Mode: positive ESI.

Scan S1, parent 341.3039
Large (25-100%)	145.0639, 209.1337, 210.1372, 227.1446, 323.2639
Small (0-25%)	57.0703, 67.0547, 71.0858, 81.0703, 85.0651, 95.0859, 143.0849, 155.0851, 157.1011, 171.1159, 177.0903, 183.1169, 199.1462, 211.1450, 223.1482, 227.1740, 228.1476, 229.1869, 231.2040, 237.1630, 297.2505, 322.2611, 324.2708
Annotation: Best ion formula, uncertain: C21H41O3+. This scan alone may not settle the call. Much of the strong signal is not assigned to this ion.

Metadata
Source given for the study: Rattus norvegicus
Instrument: Thermo Q Exactive HF-X Orbitrap
Preparation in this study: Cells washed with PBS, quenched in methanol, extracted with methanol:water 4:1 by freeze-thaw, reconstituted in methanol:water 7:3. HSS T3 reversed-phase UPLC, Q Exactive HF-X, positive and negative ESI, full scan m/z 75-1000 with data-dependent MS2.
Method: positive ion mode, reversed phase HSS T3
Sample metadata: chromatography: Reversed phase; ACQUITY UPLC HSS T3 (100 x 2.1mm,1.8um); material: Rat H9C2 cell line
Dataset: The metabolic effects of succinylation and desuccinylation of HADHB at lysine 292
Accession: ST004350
